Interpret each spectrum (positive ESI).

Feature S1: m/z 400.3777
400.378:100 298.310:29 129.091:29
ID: Tentative composition C24H50NO3+. Confidence 0.74. Observed at 13.8 min.
Peak assignments: 129.091: C7H13O2+ | 298.310: C19H40NO+ | 400.378: precursor

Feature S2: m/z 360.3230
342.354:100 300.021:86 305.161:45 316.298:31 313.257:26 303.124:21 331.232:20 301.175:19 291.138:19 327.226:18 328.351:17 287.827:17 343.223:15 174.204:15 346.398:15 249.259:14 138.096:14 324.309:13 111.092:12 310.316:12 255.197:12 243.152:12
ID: The ion is C22H43NNaO+. Another ion of the same compound would help confirm this. Observed at 13.8 min.

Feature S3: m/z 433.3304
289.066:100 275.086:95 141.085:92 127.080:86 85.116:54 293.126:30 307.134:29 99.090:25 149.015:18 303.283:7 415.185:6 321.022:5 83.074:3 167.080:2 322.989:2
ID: Tentative composition C27H45O4+. A better scan would help confirm this. Some main peaks are unassigned, so the spectrum may be mixed. Observed at 14.2 min.

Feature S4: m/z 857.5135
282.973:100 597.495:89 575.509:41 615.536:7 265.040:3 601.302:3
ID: A weak lead: PI 34:2, C43H79O13P, [M+Na]+. A better scan would help confirm this. Confidence 0.68. Observed at 15.2 min.
Peak assignments: 597.495: C34H71NaO4P+ | 615.536: C40H71O4+

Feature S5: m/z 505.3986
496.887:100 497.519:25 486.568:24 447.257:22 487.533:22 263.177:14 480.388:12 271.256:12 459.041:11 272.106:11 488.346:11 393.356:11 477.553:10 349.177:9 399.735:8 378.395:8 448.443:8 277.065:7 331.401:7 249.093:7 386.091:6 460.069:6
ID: Reads as siloxane background ion. A better scan would help confirm this. Confidence 0.93. Observed at 15.8 min.

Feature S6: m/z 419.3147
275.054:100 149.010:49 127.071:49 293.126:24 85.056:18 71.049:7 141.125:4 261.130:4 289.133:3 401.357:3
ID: The ion is C26H43O4+. A better scan would help confirm this. Some main peaks are unassigned, so the spectrum may be mixed. Observed at 14.2 min.

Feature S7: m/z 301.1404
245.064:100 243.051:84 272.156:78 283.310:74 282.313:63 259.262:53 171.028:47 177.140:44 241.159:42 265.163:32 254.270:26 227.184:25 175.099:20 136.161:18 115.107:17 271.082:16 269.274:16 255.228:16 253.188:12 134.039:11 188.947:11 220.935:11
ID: Tentative composition C16H22NaO4+. A better scan would help confirm this. Observed at 15.5 min.

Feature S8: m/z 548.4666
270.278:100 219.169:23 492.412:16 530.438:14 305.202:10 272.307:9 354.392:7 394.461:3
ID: Candidate ion formulas, none certain: C34H62NO4+ (score 0.12, explains 26%). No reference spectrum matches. Observed at 14.8 min.

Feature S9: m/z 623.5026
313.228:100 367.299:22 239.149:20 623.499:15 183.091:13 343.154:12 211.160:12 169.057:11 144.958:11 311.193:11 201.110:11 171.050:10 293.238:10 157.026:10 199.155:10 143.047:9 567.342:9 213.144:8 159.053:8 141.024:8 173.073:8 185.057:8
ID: The ion is C41H67O4+. A better scan would help confirm this. Some main peaks are unassigned, so the spectrum may be mixed. Observed at 14.5 min.

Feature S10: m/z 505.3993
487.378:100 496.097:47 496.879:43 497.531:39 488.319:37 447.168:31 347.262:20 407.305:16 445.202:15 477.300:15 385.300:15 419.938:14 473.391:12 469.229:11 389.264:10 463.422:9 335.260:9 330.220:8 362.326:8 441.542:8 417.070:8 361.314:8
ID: Tentative composition C30H53N2O4+. A better scan would help confirm this. Some main peaks are unassigned, so the spectrum may be mixed. Observed at 14.9 min.

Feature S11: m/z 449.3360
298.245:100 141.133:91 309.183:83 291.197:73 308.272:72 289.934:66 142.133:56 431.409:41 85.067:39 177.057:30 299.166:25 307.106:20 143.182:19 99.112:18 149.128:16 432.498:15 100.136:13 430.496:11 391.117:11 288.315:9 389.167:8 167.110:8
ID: Tentative composition C26H45N2O4+. A better scan would help confirm this. Some main peaks are unassigned, so the spectrum may be mixed. Observed at 14.6 min.

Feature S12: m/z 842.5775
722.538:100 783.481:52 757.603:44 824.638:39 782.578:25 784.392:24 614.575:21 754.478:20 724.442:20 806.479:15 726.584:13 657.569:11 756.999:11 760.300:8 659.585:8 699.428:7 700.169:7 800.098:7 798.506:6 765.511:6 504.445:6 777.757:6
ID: Tentative composition C50H76N5O6+. Another ion of the same compound would help confirm this. Observed at 14.3 min.

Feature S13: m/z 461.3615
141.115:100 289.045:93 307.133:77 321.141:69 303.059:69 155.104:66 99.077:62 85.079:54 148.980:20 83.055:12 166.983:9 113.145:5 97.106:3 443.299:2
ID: The ion is C29H49O4+. A better scan would help confirm this. Some main peaks are unassigned, so the spectrum may be mixed. Observed at 15.9 min.

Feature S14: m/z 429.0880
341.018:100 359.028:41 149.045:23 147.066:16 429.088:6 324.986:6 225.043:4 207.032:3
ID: Reads as siloxane background ion. Confidence 0.95. Observed at 16.3 min.

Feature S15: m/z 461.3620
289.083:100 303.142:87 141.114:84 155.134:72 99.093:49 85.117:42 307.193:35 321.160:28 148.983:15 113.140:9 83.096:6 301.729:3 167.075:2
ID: The ion is C29H49O4+. A better scan would help confirm this. Some main peaks are unassigned, so the spectrum may be mixed. Observed at 16.5 min.

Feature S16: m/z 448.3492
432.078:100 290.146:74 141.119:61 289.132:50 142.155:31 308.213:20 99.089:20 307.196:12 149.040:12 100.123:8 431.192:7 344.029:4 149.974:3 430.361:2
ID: Tentative composition C28H47O4+. What was isolated is the M+1 isotope of that ion. Observed at 16.3 min.

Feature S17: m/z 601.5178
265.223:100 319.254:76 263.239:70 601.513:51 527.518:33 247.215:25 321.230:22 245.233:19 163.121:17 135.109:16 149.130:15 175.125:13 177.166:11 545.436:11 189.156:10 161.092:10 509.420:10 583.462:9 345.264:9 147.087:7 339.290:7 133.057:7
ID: Neutral losses: C2H2O3 to 527.518. Fragments with one fitting formula: 161.092 C6H13N2O3+. No confident formula. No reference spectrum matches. Observed at 15.4 min.

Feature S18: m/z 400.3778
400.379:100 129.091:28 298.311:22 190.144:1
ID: Tentative composition C24H50NO3+. Confidence 0.74. Observed at 14.4 min.
Peak assignments: 129.091: C7H13O2+ | 298.311: C19H40NO+ | 400.379: precursor

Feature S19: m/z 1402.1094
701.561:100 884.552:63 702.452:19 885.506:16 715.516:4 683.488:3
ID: The ion is C78H155N4O12P2+. Another ion of the same compound would help confirm this. Some main peaks are unassigned, so the spectrum may be mixed. Observed at 16.1 min.

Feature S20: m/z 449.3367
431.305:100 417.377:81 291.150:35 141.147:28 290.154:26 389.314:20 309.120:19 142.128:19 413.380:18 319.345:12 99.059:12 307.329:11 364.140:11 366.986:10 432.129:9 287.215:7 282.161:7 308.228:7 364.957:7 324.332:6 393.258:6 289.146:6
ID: Tentative composition C26H45N2O4+. A better scan would help confirm this. Some main peaks are unassigned, so the spectrum may be mixed. Observed at 13.9 min.

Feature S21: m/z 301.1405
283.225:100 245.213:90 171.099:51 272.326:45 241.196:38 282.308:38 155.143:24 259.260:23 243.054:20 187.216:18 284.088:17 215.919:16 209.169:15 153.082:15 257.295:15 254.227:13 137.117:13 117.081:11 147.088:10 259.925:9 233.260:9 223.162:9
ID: Tentative composition C16H22NaO4+. Observed at 14.3 min.

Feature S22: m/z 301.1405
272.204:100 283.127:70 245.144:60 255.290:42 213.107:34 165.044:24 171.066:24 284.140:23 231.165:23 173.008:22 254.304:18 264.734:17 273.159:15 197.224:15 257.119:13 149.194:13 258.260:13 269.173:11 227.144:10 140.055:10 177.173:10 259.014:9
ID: Tentative composition C16H22NaO4+. A better scan would help confirm this. Observed at 14.6 min.

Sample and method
Species: Homo sapiens
Study design: Plasma lipidomics of two patient cohorts sampled before and one hour after an intervention: exercise treadmill testing or a planned myocardial infarction. Each patient serves as their own control.
Extract: modified Folch chloroform/methanol
Method: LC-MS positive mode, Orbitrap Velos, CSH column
Material: plasma
Study: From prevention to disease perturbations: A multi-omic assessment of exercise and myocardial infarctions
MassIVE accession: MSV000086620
